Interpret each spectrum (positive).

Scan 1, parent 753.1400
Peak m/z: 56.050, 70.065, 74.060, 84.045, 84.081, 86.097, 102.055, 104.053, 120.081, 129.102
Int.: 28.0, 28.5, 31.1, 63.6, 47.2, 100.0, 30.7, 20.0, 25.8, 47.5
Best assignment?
Low-mass fragments fit 129.102 C6H13N2O+, 120.081 C8H10N+, 102.055 C4H8NO2+, 86.097 C5H12N+, 84.081 C5H10N+, 84.045 C4H6NO+, 74.060 C3H8NO+, 70.065 C4H8N+, 56.050 C3H6N+. Often a marker: 120.081 (phenylalanine immonium), 86.097 (leucine or isoleucine immonium), 84.081 (lysine or pipecolate immonium); isomers are possible. No confident formula. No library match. Retention time: 4.3 min.

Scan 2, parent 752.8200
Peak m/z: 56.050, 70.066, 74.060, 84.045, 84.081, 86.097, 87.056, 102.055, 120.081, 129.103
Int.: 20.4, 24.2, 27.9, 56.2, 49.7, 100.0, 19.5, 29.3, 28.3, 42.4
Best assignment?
Low-mass fragments fit 129.103 C6H13N2O+, 120.081 C8H10N+, 102.055 C4H8NO2+, 87.056 C3H7N2O+, 86.097 C5H12N+, 84.081 C5H10N+, 84.045 C4H6NO+, 74.060 C3H8NO+, 70.066 C4H8N+, 56.050 C3H6N+. Often a marker: 120.081 (phenylalanine immonium), 86.097 (leucine or isoleucine immonium), 84.081 (lysine or pipecolate immonium); isomers are possible. No confident formula. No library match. Retention time: 4.4 min.

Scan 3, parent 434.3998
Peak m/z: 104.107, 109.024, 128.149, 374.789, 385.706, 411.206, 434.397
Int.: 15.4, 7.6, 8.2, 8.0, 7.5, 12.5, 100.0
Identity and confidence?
Best ion formula, uncertain: C28H52NO2+. Retention time: 4.4 min.

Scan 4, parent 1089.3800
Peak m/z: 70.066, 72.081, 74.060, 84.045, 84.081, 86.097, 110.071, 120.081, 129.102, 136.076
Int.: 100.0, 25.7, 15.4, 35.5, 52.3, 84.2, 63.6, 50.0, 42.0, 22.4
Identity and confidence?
Low-mass fragments fit 136.076 C8H10NO+, 129.102 C6H13N2O+, 120.081 C8H10N+, 110.071 C5H8N3+, 86.097 C5H12N+, 84.081 C5H10N+, 84.045 C4H6NO+, 74.060 C3H8NO+, 72.081 C4H10N+, 70.066 C4H8N+. Often a marker: 136.076 (tyrosine immonium), 120.081 (phenylalanine immonium), 110.071 (histidine immonium); isomers are possible. No confident formula. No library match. Retention time: 4.6 min.

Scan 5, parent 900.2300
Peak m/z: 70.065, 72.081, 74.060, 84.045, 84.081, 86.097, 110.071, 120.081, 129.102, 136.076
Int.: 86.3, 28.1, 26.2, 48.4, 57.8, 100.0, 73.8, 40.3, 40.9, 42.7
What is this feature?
Low-mass fragments fit 136.076 C8H10NO+, 129.102 C6H13N2O+, 120.081 C8H10N+, 110.071 C5H8N3+, 86.097 C5H12N+, 84.081 C5H10N+, 84.045 C4H6NO+, 74.060 C3H8NO+, 72.081 C4H10N+, 70.065 C4H8N+. Often a marker: 136.076 (tyrosine immonium), 120.081 (phenylalanine immonium), 110.071 (histidine immonium); isomers are possible. No confident formula. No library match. Retention time: 4.6 min.

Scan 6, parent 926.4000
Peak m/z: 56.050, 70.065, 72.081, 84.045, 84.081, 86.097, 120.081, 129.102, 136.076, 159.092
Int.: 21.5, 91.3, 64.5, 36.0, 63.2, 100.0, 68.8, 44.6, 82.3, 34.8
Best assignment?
Low-mass fragments fit 159.092 C10H11N2+, 136.076 C8H10NO+, 129.102 C6H13N2O+, 120.081 C8H10N+, 86.097 C5H12N+, 84.081 C5H10N+, 84.045 C4H6NO+, 72.081 C4H10N+, 70.065 C4H8N+, 56.050 C3H6N+. Often a marker: 159.092 (tryptophan immonium), 136.076 (tyrosine immonium), 120.081 (phenylalanine immonium); isomers are possible. No confident formula. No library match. Retention time: 4.8 min.

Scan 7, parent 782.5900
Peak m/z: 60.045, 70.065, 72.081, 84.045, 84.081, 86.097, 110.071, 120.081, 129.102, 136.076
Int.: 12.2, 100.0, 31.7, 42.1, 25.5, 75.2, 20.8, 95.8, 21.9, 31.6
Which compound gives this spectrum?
Low-mass fragments fit 136.076 C8H10NO+, 129.102 C6H13N2O+, 120.081 C8H10N+, 110.071 C5H8N3+, 86.097 C5H12N+, 84.081 C5H10N+, 84.045 C4H6NO+, 72.081 C4H10N+, 70.065 C4H8N+, 60.045 C2H6NO+. Often a marker: 136.076 (tyrosine immonium), 120.081 (phenylalanine immonium), 110.071 (histidine immonium); isomers are possible. No confident formula. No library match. Retention time: 5.2 min.

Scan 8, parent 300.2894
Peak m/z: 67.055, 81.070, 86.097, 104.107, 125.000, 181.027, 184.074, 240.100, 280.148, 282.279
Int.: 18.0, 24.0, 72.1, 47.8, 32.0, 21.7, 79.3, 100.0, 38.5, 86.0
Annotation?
Neutral losses: H2O to 282.279. Low-mass fragments fit 104.107 C5H14NO+, 86.097 C5H12N+, 81.070 C6H9+, 67.055 C5H7+. Often a marker: 104.107 (choline); isomers are possible. No confident formula. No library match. Retention time: 5.9 min.

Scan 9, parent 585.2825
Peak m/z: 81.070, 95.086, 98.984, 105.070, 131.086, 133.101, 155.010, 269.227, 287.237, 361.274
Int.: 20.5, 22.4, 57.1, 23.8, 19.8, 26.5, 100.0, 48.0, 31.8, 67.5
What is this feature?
Tentatively the lipid LPI 20:4 (C29H49O12P, [M+H-2H2O]+). Retention time: 5.9 min.
Assigned peaks: 81.070 = C6H9+; 95.086 = C7H11+; 98.984 = H4O4P+; 105.070 = C8H9+; 131.086 = C10H11+; 133.101 = C10H13+; 155.010 = C3H8O5P+; 269.227 = C20H29+; 287.237 = C20H31O+; 361.274 = C23H37O3+

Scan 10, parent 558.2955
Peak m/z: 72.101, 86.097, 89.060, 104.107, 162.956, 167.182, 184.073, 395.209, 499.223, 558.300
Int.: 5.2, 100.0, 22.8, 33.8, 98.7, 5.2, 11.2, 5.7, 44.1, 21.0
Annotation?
C26H50KNO7P+; most likely C26H50NO7P as [M+K]+. No structure assigned. Retention time: 5.9 min.
Assigned peaks: 86.097 = C5H12N+; 104.107 = C5H14NO+; 162.956 = C2H5KO4P+; 499.223 = C23H41KO7P+ loss of C3H9N; 558.300 = C26H50KNO7P+ precursor

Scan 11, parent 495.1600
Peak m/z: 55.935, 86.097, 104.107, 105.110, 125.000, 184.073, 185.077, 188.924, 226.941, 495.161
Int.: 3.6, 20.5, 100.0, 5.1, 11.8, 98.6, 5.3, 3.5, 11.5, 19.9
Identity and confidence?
Low-mass fragments fit 104.107 C5H14NO+, 86.097 C5H12N+. Often a marker: 104.107 (choline); isomers are possible. No confident formula. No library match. Retention time: 5.9 min.

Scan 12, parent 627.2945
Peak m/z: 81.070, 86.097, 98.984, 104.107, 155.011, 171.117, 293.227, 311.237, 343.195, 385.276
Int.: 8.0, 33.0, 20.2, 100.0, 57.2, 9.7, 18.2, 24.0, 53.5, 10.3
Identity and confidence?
Low-mass fragments fit 171.117 C13H15+, 104.107 C5H14NO+, 86.097 C5H12N+, 81.070 C6H9+. Often a marker: 104.107 (choline), 86.097 (leucine or isoleucine immonium); isomers are possible. No confident formula. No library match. Retention time: 5.9 min.

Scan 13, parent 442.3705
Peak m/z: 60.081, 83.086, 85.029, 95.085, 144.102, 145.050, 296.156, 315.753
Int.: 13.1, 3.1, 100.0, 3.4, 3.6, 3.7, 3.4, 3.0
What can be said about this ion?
Low-mass fragments fit 85.029 C4H5O2+, 60.081 C3H10N+. Often a marker: 85.029 (the acylcarnitine marker); isomers are possible. No confident formula. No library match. Retention time: 6.1 min.

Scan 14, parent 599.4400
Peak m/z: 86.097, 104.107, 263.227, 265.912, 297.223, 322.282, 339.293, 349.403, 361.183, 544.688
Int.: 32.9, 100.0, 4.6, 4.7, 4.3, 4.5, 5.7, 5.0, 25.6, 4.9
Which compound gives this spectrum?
Low-mass fragments fit 104.107 C5H14NO+, 86.097 C5H12N+. Often a marker: 104.107 (choline), 86.097 (leucine or isoleucine immonium); isomers are possible. No confident formula. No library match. Retention time: 6.2 min.

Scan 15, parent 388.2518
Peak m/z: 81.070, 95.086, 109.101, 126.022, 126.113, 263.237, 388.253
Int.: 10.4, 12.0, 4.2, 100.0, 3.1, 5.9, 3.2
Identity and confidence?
Probably FA 18:2 amide of taurine, C20H37NO4S, as [M+H]+. Retention time: 6.3 min.
Assigned peaks: 81.070 = C6H9+; 95.086 = C7H11+; 109.101 = C8H13+; 126.022 = C2H8NO3S+; 263.237 = C18H31O+; 388.253 = C20H38NO4S+ precursor

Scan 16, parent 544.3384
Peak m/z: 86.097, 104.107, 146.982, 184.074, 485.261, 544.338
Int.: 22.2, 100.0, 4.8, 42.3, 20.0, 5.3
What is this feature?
Tentatively the lipid LPC 20:4 (C28H50NO7P, [M+H]+). Retention time: 6.5 min.
Assigned peaks: 86.097 = C5H12N+; 104.107 = C5H14NO+; 184.074 = C5H15NO4P+; 544.338 = C28H51NO7P+ precursor

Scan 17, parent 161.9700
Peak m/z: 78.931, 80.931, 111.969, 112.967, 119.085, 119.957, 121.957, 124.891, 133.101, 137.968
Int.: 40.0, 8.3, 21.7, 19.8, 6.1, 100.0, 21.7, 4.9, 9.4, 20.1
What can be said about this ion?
Likely inorganic or metal-containing ion. Retention time: 6.5 min.

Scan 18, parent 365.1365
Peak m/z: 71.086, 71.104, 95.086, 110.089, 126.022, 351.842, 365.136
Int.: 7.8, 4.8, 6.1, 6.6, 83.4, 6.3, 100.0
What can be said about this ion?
Low-mass fragments fit 95.086 C7H11+, 71.086 C5H11+. No confident formula. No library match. Retention time: 6.5 min.

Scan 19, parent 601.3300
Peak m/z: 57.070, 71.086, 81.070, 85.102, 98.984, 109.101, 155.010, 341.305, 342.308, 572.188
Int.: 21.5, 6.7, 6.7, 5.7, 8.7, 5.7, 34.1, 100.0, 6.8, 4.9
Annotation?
Low-mass fragments fit 109.101 C8H13+, 85.102 C6H13+, 81.070 C6H9+, 71.086 C5H11+, 57.070 C4H9+. Candidate ion formulas, none certain: C34H50O7P+ 0.26. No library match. Retention time: 6.8 min.

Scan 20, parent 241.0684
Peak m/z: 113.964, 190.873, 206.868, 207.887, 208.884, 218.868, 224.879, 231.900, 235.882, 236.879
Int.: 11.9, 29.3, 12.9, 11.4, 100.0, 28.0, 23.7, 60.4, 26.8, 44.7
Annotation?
Likely inorganic or metal-containing ion. Retention time: 7.0 min.

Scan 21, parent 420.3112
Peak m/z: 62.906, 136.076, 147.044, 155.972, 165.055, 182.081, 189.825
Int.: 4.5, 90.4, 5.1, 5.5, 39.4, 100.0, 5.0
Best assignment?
Likely Tyr-C16:0, CCCCCCCCCCCCCCCC(=O)NC(Cc1ccc(O)cc1)C(=O)O or a close isomer (C25H41NO4, [M+H]+). Likely class: Carboxylic acids and derivatives. Retention time: 7.3 min.
Assigned peaks: 136.076 = C8H10NO+; 147.044 = C9H7O2+; 165.055 = C9H9O3+; 182.081 = C9H12NO3+
Structure candidates for C25H41NO4 [M+H]+, most likely first: Tyr-C16:0, CCCCCCCCCCCCCCCC(=O)NC(Cc1ccc(O)cc1)C(=O)O 0.82; other 0.18

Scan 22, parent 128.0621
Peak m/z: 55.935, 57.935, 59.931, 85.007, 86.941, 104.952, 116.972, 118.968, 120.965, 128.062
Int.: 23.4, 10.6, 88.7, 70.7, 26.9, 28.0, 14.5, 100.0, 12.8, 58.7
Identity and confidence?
Likely inorganic or metal-containing ion. A better scan would help confirm this. Retention time: 7.8 min.

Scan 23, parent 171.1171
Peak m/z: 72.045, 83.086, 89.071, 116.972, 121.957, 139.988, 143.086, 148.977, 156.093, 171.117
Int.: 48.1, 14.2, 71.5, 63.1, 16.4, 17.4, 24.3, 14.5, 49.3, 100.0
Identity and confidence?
Best ion formula, uncertain: C13H15+. Possibly formed in the source. Retention time: 7.8 min.

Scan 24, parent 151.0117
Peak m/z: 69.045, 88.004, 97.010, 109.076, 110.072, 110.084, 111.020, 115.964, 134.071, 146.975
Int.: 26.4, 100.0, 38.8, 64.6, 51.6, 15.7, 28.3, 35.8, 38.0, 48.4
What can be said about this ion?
No confident formula. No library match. Retention time: 8.0 min.

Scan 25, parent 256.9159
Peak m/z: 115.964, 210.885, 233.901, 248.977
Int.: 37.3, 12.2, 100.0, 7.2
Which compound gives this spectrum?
Likely inorganic or metal-containing ion. Retention time: 8.4 min.

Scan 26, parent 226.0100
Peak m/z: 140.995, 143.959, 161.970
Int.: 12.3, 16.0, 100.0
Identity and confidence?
Likely inorganic or metal-containing ion. A better scan would help confirm this. Retention time: 9.4 min.

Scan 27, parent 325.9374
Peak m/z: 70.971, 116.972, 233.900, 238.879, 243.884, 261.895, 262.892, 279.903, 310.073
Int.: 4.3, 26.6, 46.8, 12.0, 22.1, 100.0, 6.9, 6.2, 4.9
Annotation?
Likely inorganic or metal-containing ion. Retention time: 9.6 min.

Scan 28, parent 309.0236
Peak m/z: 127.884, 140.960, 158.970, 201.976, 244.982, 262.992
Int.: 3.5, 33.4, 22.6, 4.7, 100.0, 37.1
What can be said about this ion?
Likely inorganic or metal-containing ion. Retention time: 9.8 min.

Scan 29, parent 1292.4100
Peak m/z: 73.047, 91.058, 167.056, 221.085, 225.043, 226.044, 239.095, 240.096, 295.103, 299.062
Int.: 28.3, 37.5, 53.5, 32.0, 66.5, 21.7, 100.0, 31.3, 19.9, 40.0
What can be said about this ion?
Likely siloxane background ion. Retention time: 11.6 min.

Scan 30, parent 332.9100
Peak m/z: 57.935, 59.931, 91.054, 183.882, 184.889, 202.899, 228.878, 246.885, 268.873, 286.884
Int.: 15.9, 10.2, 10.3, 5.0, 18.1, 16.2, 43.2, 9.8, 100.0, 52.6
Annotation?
Likely inorganic or metal-containing ion. Retention time: 11.9 min.

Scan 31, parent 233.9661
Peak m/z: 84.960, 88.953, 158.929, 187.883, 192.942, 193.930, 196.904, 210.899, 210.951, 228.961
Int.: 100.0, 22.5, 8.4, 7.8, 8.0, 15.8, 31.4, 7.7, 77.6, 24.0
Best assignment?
Likely inorganic or metal-containing ion. Retention time: 12.0 min.

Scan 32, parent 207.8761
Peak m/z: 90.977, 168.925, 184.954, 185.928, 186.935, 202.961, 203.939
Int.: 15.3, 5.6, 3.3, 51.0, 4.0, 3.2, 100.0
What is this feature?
Likely inorganic or metal-containing ion. Retention time: 12.5 min.

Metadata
Species: Mus musculus
Instrument: Q Exactive
Study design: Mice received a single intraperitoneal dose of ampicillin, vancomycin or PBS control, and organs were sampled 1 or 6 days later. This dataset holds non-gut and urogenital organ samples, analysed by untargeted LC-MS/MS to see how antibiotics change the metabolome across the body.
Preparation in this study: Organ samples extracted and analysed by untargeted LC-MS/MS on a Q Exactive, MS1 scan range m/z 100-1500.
Material: liver
Sex: female
Dataset: ABX 3D Mouse Plates 22-28
Repository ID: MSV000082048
